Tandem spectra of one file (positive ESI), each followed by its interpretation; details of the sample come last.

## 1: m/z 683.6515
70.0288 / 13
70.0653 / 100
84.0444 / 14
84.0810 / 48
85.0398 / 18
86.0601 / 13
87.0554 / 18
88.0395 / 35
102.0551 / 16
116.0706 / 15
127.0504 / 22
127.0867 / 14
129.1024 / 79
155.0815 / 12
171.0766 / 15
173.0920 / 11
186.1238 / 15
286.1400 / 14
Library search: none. No confident formula. By mass alone: 173.0920 C7H13N2O3+, 171.0766 C7H11N2O3+, 155.0815 C7H11N2O2+, 129.1024 C6H13N2O+, 127.0867 C6H11N2O+, 127.0504 C5H7N2O2+, 116.0706 C5H10NO2+, 102.0551 C4H8NO2+, 88.0395 C3H6NO2+, 87.0554 C3H7N2O+, 86.0601 C4H8NO+, 85.0398 C3H5N2O+, 84.0810 C5H10N+, 84.0444 C4H6NO+, 70.0653 C4H8N+, 70.0288 C3H4NO+. Energy setting: 60.

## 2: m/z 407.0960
70.0653 / 6
108.8841 / 3
110.0714 / 5
151.0390 / 5 = C8H7O3+
170.9968 / 7
187.0061 / 5
189.0070 / 7
229.9881 / 4
230.1172 / 4
231.0632 / 100 = C11H12NaO4+
231.1219 / 28
249.0623 / 5
251.0054 / 4
322.8983 / 4
345.2366 / 3
Likely formula C17H20O10 ([M+Na]+, ion C17H20NaO10+). This scan alone may not settle the call. Energy setting: 40.
Possible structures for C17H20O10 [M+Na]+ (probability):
  O=C1CCC(Cc2ccc(OC3OC(C(=O)O)C(O)C(O)C3O)c(O)c2)O1 (4%)
  O=C1CCC(Cc2cc(O)cc(OC3OC(C(=O)O)C(O)C(O)C3O)c2)O1 (3%)
  COc1cc(C=CC(C)=O)c(O)cc1OC1OC(C(=O)O)C(O)C(O)C1O (3%)
  something else (90%)

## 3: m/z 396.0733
81.0336 / 3
84.9598 / 6
114.0664 / 3
144.9807 / 4 = CH5O6S+
158.9965 / 4 = C2H7O6S+
162.9914 / 5
170.9971 / 4
186.9921 / 5
189.0077 / 5
202.0863 / 13 = C12H12NO2+
219.0852 / 4
220.0407 / 100 = C9H11NNaO2S+
220.0608 / 10
220.0973 / 54 = C12H14NO3+
220.1335 / 14 = C13H18NO2+
232.9981 / 4
252.0190 / 4
284.2959 / 5
Tentatively CSc1cc(NC(C)=O)ccc1OC1OC(C(=O)O)C(O)C(O)C1O or a related isomer (C15H19NO8S, [M+Na]+). Likely class: Organooxygen compounds. This ion alone may not settle the call. Energy setting: 40.

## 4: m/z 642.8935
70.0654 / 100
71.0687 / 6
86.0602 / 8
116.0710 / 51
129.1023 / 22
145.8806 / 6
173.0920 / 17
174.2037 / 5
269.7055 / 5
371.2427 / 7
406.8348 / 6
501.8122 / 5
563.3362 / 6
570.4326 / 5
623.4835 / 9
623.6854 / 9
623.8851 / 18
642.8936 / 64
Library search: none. No confident formula. By mass alone: 173.0920 C7H13N2O3+, 129.1023 C6H13N2O+, 116.0710 C5H10NO2+, 86.0602 C4H8NO+, 70.0654 C4H8N+. Energy setting: 25.

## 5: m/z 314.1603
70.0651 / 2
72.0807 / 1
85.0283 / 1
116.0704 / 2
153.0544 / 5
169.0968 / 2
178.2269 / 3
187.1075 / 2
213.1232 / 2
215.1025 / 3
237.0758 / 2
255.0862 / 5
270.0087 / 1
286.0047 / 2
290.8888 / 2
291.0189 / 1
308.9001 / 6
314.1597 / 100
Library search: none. No confident formula. Losses from the precursor: C3H9N to 255.0862. By mass alone: 153.0544 C8H9O3+, 116.0704 C5H10NO2+, 85.0283 C4H5O2+, 72.0807 C4H10N+, 70.0651 C4H8N+. Energy setting: 15.

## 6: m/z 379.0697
85.0283 / 6 = C4H5O2+
113.0230 / 3
127.0390 / 100 = C6H7O3+
141.0181 / 8 = C6H5O4+
203.0813 / 5
222.0431 / 4
256.9954 / 5
Ion formula probably C14H19O10S+. Energy setting: 40.

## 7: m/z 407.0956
56.9744 / 4
60.0176 / 5
70.0653 / 6
110.0714 / 8
151.0392 / 7 = C8H7O3+
230.1177 / 10
231.0634 / 100 = C11H12NaO4+
231.1120 / 15
231.1236 / 26
231.1494 / 8
243.1353 / 5
249.0611 / 6 = C9H13O8+
283.7961 / 5
315.9365 / 15
337.1516 / 4
Likely formula C17H20O10 ([M+Na]+, ion C17H20NaO10+). Energy setting: 40.

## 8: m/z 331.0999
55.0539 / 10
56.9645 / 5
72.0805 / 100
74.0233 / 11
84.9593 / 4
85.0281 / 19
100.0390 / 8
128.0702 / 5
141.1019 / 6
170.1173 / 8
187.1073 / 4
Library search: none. No confident formula. By mass alone: 100.0390 C4H6NO2+, 85.0281 C4H5O2+, 74.0233 C2H4NO2+, 72.0805 C4H10N+, 55.0539 C4H7+. Energy setting: 50.

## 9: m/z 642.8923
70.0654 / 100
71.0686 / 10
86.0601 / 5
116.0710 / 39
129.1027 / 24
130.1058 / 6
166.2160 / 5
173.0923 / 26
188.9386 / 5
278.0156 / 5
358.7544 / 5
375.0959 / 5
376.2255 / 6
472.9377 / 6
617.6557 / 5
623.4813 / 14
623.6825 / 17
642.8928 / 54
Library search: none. No confident formula. By mass alone: 173.0923 C7H13N2O3+, 129.1027 C6H13N2O+, 116.0710 C5H10NO2+, 86.0601 C4H8NO+, 70.0654 C4H8N+. Energy setting: 25.

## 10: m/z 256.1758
56.9648 / 4
82.0653 / 3
84.0811 / 14
84.9599 / 6
85.0844 / 8
88.0759 / 6
89.0600 / 100 = C4H9O2+
100.0760 / 11
101.0791 / 5
133.0862 / 10 = C6H13O3+
151.0949 / 3
158.9278 / 4
176.9386 / 4
215.0591 / 5
Tentatively pentaethylene glycol, OCCOCCOCCOCCOCCO or a related isomer (C10H22O6, [M+NH4]+). Likely class: Organooxygen compounds. Energy setting: 40.
Possible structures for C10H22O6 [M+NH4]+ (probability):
  pentaethylene glycol, OCCOCCOCCOCCOCCO (30%)
  something else (70%)

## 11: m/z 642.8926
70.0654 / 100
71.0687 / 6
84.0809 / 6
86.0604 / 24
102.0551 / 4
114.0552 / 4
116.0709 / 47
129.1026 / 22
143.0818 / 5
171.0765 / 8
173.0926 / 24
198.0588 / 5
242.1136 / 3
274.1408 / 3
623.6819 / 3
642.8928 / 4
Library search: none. No confident formula. By mass alone: 173.0926 C7H13N2O3+, 171.0765 C7H11N2O3+, 129.1026 C6H13N2O+, 116.0709 C5H10NO2+, 86.0604 C4H8NO+, 84.0809 C5H10N+, 70.0654 C4H8N+. Energy setting: 30.

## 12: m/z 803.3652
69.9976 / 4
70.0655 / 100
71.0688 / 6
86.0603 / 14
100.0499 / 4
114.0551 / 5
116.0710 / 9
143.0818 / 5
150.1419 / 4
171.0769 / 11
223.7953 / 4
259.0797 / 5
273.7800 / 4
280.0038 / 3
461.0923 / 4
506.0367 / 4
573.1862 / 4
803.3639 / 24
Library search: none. No confident formula. By mass alone: 171.0769 C7H11N2O3+, 143.0818 C6H11N2O2+, 116.0710 C5H10NO2+, 86.0603 C4H8NO+, 70.0655 C4H8N+. Energy setting: 25.

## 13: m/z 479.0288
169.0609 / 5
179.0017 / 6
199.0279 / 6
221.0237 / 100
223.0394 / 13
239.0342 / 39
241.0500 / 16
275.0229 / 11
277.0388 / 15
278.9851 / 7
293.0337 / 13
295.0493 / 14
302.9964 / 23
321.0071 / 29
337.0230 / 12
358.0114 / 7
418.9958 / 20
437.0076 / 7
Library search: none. No confident formula. Losses from the precursor: C6H8O6 to 302.9964. By mass alone: 169.0609 C7H9N2O3+. Energy setting: 25.

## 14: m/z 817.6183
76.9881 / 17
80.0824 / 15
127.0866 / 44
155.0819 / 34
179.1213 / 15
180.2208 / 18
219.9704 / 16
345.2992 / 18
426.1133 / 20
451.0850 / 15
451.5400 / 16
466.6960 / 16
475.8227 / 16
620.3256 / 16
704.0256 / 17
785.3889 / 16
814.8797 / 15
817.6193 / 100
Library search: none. No confident formula. By mass alone: 155.0819 C7H11N2O2+, 127.0866 C6H11N2O+. Energy setting: 20.

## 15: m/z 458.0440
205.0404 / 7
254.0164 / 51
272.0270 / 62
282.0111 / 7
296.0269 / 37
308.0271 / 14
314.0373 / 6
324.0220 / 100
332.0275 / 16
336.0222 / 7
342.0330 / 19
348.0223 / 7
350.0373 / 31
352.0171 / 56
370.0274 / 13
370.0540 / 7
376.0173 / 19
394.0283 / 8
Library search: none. No confident formula. Energy setting: 25.

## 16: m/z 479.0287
114.0664 / 12
131.0639 / 12
179.0019 / 12 = C5H7O5S+
179.0706 / 10
181.0177 / 7
197.0126 / 10
199.0282 / 14
221.0238 / 100
223.0392 / 20
239.0343 / 39
241.0503 / 25 = C14H9O4+
277.0392 / 16
278.9847 / 8
293.0346 / 12
295.0490 / 13
303.0831 / 8
303.1341 / 7
337.0243 / 7
Ion formula probably C20H15O12S+. Energy setting: 30.

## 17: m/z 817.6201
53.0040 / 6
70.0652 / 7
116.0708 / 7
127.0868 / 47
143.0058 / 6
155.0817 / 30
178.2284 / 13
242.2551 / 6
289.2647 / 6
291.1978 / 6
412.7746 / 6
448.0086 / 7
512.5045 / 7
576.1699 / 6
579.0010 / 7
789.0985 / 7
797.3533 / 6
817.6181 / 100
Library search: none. No confident formula. By mass alone: 155.0817 C7H11N2O2+, 127.0868 C6H11N2O+, 116.0708 C5H10NO2+, 70.0652 C4H8N+. Energy setting: 20.

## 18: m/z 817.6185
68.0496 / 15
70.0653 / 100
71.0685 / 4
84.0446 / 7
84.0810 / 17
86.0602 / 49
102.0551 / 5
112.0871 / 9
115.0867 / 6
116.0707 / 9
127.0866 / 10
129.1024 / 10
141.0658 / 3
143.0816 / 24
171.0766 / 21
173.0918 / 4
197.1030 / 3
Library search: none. No confident formula. By mass alone: 171.0766 C7H11N2O3+, 143.0816 C6H11N2O2+, 129.1024 C6H13N2O+, 127.0866 C6H11N2O+, 116.0707 C5H10NO2+, 115.0867 C5H11N2O+, 112.0871 C5H10N3+, 86.0602 C4H8NO+, 84.0810 C5H10N+, 84.0446 C4H6NO+, 70.0653 C4H8N+, 68.0496 C4H6N+. Energy setting: 80.

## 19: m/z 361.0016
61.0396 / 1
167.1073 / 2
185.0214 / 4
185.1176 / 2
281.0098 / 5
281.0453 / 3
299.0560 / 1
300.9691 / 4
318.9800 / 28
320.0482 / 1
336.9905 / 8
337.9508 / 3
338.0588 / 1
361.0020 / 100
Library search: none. No confident formula. Losses from the precursor: SO3 to 281.0453. Energy setting: 10.

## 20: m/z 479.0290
179.0019 / 9 = C5H7O5S+
181.0176 / 9
197.0123 / 6
199.0281 / 12
221.0238 / 100
223.0392 / 16
239.0344 / 37
241.0501 / 23 = C14H9O4+
251.0233 / 4
275.0231 / 10
277.0389 / 15
278.9850 / 7
293.0335 / 9
295.0496 / 12
302.9969 / 5
321.0073 / 6 = C14H9O7S+
337.0238 / 9
418.9966 / 4
Ion formula probably C20H15O12S+. Energy setting: 30.

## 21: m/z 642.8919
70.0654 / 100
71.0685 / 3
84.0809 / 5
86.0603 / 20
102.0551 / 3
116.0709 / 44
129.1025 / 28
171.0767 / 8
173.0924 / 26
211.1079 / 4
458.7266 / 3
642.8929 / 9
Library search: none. No confident formula. By mass alone: 173.0924 C7H13N2O3+, 171.0767 C7H11N2O3+, 129.1025 C6H13N2O+, 116.0709 C5H10NO2+, 86.0603 C4H8NO+, 70.0654 C4H8N+. Energy setting: 30.

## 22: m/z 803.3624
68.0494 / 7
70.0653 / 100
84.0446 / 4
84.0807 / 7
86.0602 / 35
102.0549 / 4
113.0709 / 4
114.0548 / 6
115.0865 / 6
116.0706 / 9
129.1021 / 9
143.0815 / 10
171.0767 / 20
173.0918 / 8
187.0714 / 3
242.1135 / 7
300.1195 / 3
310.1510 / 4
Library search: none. No confident formula. By mass alone: 171.0767 C7H11N2O3+, 143.0815 C6H11N2O2+, 129.1021 C6H13N2O+, 116.0706 C5H10NO2+, 115.0865 C5H11N2O+, 114.0548 C5H8NO2+, 86.0602 C4H8NO+, 84.0807 C5H10N+, 70.0653 C4H8N+, 68.0494 C4H6N+. Energy setting: 50.

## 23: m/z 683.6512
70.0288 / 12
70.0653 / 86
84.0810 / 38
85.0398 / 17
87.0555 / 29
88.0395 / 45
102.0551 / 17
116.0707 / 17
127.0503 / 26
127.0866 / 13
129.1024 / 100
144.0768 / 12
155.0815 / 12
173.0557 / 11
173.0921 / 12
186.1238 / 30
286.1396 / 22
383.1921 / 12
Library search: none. No confident formula. By mass alone: 173.0921 C7H13N2O3+, 173.0557 C6H9N2O4+, 155.0815 C7H11N2O2+, 144.0768 C5H10N3O2+, 129.1024 C6H13N2O+, 127.0866 C6H11N2O+, 127.0503 C5H7N2O2+, 116.0707 C5H10NO2+, 102.0551 C4H8NO2+, 88.0395 C3H6NO2+, 87.0555 C3H7N2O+, 85.0398 C3H5N2O+, 84.0810 C5H10N+, 70.0653 C4H8N+, 70.0288 C3H4NO+. Energy setting: 50.

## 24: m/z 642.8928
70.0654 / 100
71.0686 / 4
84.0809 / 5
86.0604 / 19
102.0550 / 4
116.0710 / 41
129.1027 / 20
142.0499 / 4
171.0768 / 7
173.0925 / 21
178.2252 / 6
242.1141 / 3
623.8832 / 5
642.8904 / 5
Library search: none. No confident formula. By mass alone: 173.0925 C7H13N2O3+, 171.0768 C7H11N2O3+, 129.1027 C6H13N2O+, 116.0710 C5H10NO2+, 86.0604 C4H8NO+, 70.0654 C4H8N+. Energy setting: 30.

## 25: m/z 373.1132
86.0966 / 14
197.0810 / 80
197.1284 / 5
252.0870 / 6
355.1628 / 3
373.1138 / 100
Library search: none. No confident formula. Losses from the precursor: C6H8O6 to 197.0810. By mass alone: 86.0966 C5H12N+. Energy setting: 10.

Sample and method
Source given for the study: Homo sapiens
Study: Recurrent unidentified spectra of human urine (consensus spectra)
